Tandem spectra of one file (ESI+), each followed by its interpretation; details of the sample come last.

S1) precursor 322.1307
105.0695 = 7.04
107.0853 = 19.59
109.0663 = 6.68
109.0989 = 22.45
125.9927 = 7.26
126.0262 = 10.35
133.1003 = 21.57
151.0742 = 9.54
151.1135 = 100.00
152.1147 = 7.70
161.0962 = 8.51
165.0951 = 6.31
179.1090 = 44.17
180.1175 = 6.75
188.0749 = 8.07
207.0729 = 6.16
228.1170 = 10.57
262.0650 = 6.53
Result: Ion formula C13H24NO6S+; adduct and structure open. This scan alone may not settle the call. Estimated probability 0.92. Retention 3.1 min.
Annotated peaks: 188.0749: C8H14NO2S+ (loss of C5H10O4); 179.1090: C11H15O2+ (loss of C2H9NO4S); 165.0951: C7H17O2S+ (loss of C6H7NO4); 161.0962: C11H13O+ (loss of C2H11NO5S); 151.1135: C10H15O+ (loss of C3H9NO5S); 133.1003: C10H13+ (loss of C3H11NO6S); 109.0663: C7H9O+; 107.0853: C8H11+; 105.0695: C8H9+

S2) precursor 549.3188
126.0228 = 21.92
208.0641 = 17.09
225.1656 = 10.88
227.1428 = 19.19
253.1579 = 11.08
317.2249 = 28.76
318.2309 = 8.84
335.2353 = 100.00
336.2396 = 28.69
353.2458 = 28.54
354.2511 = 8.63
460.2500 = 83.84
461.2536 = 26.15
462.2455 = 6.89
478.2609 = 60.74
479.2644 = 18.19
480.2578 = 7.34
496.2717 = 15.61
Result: Best ion formula, uncertain: C26H49N2O8S+. Another ion of the same compound would help confirm this. Estimated probability 0.80. Retention 3.4 min.
Annotated peaks: 496.2717: C26H42NO6S+ (loss of 2 H2O + NH3); 317.2249: C16H33N2O2S+; 227.1428: C16H19O+; 225.1656: C17H21+; 208.0641: C7H14NO4S+; 126.0228: C2H8NO3S+

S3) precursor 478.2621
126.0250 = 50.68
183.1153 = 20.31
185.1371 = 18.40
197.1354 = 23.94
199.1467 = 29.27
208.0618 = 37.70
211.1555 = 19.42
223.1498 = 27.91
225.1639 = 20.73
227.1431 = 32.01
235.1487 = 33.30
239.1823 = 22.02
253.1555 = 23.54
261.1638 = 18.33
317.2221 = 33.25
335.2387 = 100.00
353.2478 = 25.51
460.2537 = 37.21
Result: C26H40NO5S+; most likely C26H43NO7S as [M+H-2H2O]+. No structure assigned. Likely class: Steroids and steroid derivatives. Estimated probability 0.83. Retention 3.4 min.
Annotated peaks: 460.2537: C26H38NO4S+ (loss of H2O); 353.2478: C24H33O2+ (loss of C2H7NO3S); 261.1638: C20H21+; 235.1487: C18H19+; 227.1431: C16H19O+; 225.1639: C17H21+; 223.1498: C17H19+; 208.0618: C10H10NO4+; 197.1354: C12H21S+; 185.1371: C11H21S+
Candidates for C26H43NO7S [M+H-2H2O]+, with the chance of each: 7-oxo-taurodeoxycholate, CC(CCC(=O)NCCS(=O)(=O)O)C1CCC2C3C(=O)CC4CC(O)CCC4(C)C3CC(O)C12C 12%; other 88%

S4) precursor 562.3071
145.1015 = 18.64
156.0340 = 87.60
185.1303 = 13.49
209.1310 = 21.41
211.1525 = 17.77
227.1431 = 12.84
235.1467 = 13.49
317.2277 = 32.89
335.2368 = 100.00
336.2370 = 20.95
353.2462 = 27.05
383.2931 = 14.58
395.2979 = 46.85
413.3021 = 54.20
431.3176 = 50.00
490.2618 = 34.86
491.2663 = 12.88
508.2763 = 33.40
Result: Best ion formula, uncertain: C27H48NO9S+. Estimated probability 0.57. Retention 3.2 min.
Annotated peaks: 508.2763: C27H42NO6S+ (loss of 3 H2O); 490.2618: C27H40NO5S+ (loss of H8O4); 431.3176: C24H47O4S+ (loss of C3HNO5); 395.2979: C24H43O2S+ (loss of C3H5NO7); 383.2931: C26H39O2+ (loss of CH9NO7S); 353.2462: C24H33O2+; 335.2368: C24H31O+; 317.2277: C24H29+; 227.1431: C16H19O+; 211.1525: C13H23S+; 156.0340: C3H10NO4S+; 145.1015: C11H13+
Candidates for C27H47NO9S [M+H]+, with the chance of each: CC(CCC(=O)NC(CO)CS(=O)(=O)O)C1C(O)C(O)C2C3CC(O)C4CC(O)CCC4(C)C3CCC12C 9%; CC(CCC(=O)NC(CO)CS(=O)(=O)O)C1CCC2C3C(O)C(O)C4CC(O)CCC4(C)C3CC(O)C12C (in silico) 6%; CC(CCC(=O)NC(CO)CS(=O)(=O)O)C1C(O)CC2C3C(O)CC4CC(O)CCC4(C)C3CC(O)C21C (in silico) 3%; other 82%

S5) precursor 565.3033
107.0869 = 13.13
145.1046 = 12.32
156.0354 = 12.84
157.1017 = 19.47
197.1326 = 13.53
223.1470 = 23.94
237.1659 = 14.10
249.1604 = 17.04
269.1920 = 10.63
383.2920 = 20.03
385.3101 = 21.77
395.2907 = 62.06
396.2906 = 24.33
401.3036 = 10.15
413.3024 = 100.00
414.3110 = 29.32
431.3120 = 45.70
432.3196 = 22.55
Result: Best ion formula, uncertain: C27H49O10S+. Another ion of the same compound would help confirm this. Some main peaks are unassigned, so the spectrum may be mixed. Retention 3.2 min.

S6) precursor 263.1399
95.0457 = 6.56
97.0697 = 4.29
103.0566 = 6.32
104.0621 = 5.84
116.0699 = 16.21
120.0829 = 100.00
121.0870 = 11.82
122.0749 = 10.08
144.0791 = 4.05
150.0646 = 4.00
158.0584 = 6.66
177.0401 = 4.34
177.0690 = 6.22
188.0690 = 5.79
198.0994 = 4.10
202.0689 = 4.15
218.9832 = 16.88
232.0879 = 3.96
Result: Best ion formula, uncertain: C14H19N2O3+. Some main peaks are unassigned, so the spectrum may be mixed. Retention 2.2 min.

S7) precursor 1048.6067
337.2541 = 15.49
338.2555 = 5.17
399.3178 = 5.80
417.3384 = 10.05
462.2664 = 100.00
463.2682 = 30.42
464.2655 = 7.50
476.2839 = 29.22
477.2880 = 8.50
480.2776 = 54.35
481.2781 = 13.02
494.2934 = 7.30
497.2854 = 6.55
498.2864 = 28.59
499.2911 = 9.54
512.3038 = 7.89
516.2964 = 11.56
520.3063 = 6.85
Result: Best ion formula, uncertain: C52H94N3O14S2+. Another ion of the same compound would help confirm this. Estimated probability 0.90. Retention 4.0 min.

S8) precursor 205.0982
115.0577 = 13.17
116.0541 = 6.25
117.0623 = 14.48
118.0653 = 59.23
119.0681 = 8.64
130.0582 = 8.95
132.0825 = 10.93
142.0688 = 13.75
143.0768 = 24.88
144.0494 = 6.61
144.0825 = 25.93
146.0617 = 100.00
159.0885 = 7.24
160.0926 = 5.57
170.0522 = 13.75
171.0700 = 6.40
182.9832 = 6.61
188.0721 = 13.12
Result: Likely Tryptophan, NC(Cc1c[nH]c2ccccc12)C(=O)O (C11H12N2O2, [M+H]+). Likely class: Indoles and derivatives. This scan alone may not settle the call. Estimated probability 0.78. Retention 1.1 min.
Annotated peaks: 188.0721: C11H10NO2+ (loss of NH3); 146.0617: C9H8NO+ (loss of C2H5NO); 144.0825: C10H10N+ (loss of CH3NO2); 132.0825: C9H10N+ from *Cc1c[nH]c2ccccc12; 118.0653: C8H8N+ from *c1c[nH]c2ccccc12
Candidates for C11H12N2O2 [M+H]+, with the chance of each: Tryptophan, NC(Cc1c[nH]c2ccccc12)C(=O)O 78%; other 22%

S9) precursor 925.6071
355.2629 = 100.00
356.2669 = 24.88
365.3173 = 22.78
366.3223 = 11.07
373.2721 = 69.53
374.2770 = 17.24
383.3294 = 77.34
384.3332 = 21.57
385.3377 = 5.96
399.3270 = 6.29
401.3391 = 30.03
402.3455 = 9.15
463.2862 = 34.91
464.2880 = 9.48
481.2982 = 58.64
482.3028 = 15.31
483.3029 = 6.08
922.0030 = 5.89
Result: Tentatively the lipid LPC O-14:1 (C22H46NO6P, [2M+Na]+). Another ion of the same compound would help confirm this. Estimated probability 0.56. Retention 5.4 min.

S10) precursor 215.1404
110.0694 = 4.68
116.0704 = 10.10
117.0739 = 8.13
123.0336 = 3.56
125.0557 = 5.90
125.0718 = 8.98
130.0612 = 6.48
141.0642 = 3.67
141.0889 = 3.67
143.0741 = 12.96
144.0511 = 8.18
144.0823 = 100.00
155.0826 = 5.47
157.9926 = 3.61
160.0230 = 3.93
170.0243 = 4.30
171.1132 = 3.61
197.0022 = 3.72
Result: C10H19N2O3+; most likely C10H18N2O3 as [M+H]+. No structure assigned. Likely class: Carboxylic acids and derivatives. This scan alone may not settle the call. Estimated probability 0.84. Retention 0.5 min.
Annotated peaks: 155.0826: C7H11N2O2+ (loss of C3H8O); 144.0823: C10H10N+ (loss of H9NO3); 125.0718: C6H9N2O+ (loss of C4H10O2); 116.0704: C5H10NO2+ (loss of C5H9NO)
Candidates for C10H18N2O3 [M+H]+, with the chance of each: Valylproline, CC(C)C(N)C(=O)N1CCCC1C(=O)O 20%; other 80%

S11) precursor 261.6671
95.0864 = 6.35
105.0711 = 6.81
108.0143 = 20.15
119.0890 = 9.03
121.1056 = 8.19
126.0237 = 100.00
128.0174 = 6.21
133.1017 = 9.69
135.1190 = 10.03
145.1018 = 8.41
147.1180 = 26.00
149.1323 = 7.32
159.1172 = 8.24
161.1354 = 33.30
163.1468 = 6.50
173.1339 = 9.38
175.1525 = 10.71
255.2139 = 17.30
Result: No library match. No formula scored well. Retention 4.8 min.

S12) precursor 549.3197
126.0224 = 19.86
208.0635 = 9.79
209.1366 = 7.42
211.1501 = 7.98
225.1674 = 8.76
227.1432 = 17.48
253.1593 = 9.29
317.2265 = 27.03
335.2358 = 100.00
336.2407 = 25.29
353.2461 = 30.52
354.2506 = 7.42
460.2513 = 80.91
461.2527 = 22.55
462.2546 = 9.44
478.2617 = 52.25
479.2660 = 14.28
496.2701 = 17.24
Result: Best ion formula, uncertain: C26H49N2O8S+. Another ion of the same compound would help confirm this. Estimated probability 0.72. Retention 3.4 min.
Annotated peaks: 496.2701: C26H42NO6S+ (loss of 2 H2O + NH3); 478.2617: C26H40NO5S+ (loss of H9NO3); 460.2513: C26H38NO4S+ (loss of H11NO4); 317.2265: C16H33N2O2S+; 227.1432: C16H19O+; 225.1674: C14H25S+; 211.1501: C16H19+; 209.1366: C13H21S+; 208.0635: C7H14NO4S+; 126.0224: C2H8NO3S+

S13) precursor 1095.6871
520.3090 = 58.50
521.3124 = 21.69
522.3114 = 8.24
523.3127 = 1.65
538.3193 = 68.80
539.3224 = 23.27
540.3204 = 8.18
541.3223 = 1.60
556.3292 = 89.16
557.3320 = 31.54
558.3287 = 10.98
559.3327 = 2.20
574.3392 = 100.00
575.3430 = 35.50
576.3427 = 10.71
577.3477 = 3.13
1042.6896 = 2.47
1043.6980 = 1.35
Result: Best ion formula, uncertain: C58H96N4NaO14+. Another ion of the same compound would help confirm this. Some main peaks are unassigned, so the spectrum may be mixed. Retention 4.2 min.

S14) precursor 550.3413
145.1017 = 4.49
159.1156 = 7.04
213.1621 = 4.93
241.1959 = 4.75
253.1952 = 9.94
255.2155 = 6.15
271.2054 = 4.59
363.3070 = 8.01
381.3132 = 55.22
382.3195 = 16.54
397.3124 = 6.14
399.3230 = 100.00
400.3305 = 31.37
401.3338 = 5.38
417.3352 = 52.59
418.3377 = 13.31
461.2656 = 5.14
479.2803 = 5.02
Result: Ion formula C27H52NO8S+; adduct and structure open. Retention 4.7 min.

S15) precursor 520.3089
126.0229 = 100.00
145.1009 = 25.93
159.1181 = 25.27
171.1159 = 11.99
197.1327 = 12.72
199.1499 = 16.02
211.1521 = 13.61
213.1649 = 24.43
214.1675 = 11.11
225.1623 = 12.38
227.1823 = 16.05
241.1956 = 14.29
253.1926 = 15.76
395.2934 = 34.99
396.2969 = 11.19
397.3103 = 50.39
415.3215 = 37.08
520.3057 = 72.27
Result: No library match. No formula scored well. Fragments with one fitting formula: 159.1181 C12H15+. Retention 4.2 min.

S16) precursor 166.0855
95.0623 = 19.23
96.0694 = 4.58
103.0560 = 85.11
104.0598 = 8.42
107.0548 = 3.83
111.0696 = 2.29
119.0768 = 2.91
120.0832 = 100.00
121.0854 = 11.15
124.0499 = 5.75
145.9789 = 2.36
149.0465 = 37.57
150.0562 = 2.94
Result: Best ion formula, uncertain: C9H12NO2+. This scan alone may not settle the call. Retention 0.3 min.

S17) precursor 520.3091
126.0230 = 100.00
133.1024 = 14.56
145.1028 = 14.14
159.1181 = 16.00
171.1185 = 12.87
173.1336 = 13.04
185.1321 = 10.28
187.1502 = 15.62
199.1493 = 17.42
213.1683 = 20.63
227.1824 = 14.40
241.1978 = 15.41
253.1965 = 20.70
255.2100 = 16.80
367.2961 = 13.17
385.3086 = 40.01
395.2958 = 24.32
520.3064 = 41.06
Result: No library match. Candidate ion formulas, none certain: C29H46NO5S+, score 0.43. Fragments with one fitting formula: 173.1336 C13H17+, 159.1181 C12H15+, 133.1024 C10H13+. Retention 4.2 min.

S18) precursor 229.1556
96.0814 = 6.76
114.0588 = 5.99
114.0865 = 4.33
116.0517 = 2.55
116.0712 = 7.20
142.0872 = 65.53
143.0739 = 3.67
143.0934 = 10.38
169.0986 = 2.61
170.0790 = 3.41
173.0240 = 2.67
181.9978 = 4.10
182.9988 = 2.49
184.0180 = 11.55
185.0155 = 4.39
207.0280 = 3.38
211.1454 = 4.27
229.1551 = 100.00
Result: Tentatively Tmap, CC(C(=O)N1CCCC1C(=O)[O-])[N+](C)(C)C (C11H21N2O3, [M]+). This scan alone may not settle the call. Estimated probability 0.61. Retention 0.4 min.
Annotated peaks: 229.1551: precursor; 211.1454: C11H19N2O2+ (loss of H2O); 142.0872: C7H12NO2+ (loss of C4H9NO); 116.0712: C5H10NO2+ (loss of C6H11NO); 96.0814: C6H10N+ (loss of C5H11NO3)
Candidates for C11H20N2O3 [M]+, with the chance of each: Tmap, CC(C(=O)N1CCCC1C(=O)[O-])[N+](C)(C)C 61%; other 39%

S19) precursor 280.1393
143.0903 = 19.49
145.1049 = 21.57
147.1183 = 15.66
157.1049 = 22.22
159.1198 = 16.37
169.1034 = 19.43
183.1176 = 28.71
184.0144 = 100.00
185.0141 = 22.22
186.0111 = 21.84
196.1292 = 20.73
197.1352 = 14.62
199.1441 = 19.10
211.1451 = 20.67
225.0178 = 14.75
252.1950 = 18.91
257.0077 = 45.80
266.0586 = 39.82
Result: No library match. No formula scored well. Fragments with one fitting formula: 147.1183 C11H15+. Retention 3.5 min.

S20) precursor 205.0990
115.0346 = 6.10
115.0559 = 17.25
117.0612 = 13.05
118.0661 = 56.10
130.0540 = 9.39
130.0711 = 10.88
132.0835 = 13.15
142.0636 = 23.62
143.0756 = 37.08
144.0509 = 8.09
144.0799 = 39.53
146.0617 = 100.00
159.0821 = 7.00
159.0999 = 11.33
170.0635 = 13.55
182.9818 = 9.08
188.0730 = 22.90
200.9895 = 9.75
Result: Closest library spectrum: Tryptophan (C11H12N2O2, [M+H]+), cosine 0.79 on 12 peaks; too weak to name it. No formula scored well. Precursor loses NH3 to 188.0730, H2O + NH3 to 170.0635. Fragments with one fitting formula: 118.0661 C8H8N+. Retention 1.6 min.

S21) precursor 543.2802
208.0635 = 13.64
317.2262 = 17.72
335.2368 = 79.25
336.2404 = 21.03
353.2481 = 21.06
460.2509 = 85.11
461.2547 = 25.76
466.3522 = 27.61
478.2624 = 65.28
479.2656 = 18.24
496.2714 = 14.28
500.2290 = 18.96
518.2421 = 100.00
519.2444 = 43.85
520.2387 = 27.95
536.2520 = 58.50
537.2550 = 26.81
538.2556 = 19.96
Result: Ion formula C27H43O11+; adduct and structure open. This scan alone may not settle the call. Some main peaks are unassigned, so the spectrum may be mixed. Retention 3.4 min.

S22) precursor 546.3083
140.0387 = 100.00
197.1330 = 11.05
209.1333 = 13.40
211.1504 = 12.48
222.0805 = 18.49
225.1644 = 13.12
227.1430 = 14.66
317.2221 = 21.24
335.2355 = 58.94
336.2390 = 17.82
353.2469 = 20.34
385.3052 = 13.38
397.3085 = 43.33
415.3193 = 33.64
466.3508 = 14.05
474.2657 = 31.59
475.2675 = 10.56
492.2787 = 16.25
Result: Best ion formula, uncertain: C27H48NO8S+. Likely class: Steroids and steroid derivatives. Estimated probability 0.54. Retention 3.5 min.
Annotated peaks: 492.2787: C27H42NO5S+ (loss of 3 H2O); 466.3508: C27H48NO5+ (loss of SO3); 353.2469: C24H33O2+ (loss of C3H15NO6S); 335.2355: C24H31O+; 227.1430: C16H19O+; 225.1644: C17H21+; 222.0805: C8H16NO4S+; 209.1333: C16H17+; 197.1330: C15H17+; 140.0387: C3H10NO3S+

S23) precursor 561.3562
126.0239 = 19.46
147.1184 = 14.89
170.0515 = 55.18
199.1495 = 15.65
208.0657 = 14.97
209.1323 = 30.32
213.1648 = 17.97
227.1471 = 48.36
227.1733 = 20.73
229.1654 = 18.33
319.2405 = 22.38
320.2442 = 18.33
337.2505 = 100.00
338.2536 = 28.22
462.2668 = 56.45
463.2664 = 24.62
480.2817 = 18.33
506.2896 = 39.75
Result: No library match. No formula scored well. Fragments with one fitting formula: 147.1184 C11H15+. Retention 4.0 min.

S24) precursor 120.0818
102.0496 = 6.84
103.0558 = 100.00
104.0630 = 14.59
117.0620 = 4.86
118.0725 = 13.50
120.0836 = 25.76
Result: Best ion formula, uncertain: C8H10N+. This scan alone may not settle the call. Estimated probability 0.79. Retention 0.5 min.
Annotated peaks: 103.0558: C8H7+ (loss of NH3)

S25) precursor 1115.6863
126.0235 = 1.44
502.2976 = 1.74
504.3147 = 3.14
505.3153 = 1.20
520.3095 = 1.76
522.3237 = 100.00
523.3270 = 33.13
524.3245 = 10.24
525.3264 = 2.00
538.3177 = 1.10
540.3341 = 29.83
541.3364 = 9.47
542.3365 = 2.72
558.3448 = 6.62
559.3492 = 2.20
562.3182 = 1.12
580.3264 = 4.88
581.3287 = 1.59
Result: Ion formula C58H103N2O14S2+; adduct and structure open. Another ion of the same compound would help confirm this. Some main peaks are unassigned, so the spectrum may be mixed. Retention 4.8 min.

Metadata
Source given for the study: animalia
Acquired on: maXis
Preparation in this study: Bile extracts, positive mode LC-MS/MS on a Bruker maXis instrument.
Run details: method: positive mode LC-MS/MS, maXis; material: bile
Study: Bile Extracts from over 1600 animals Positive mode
Tags: Bile Acids, Animals, Bile Salts
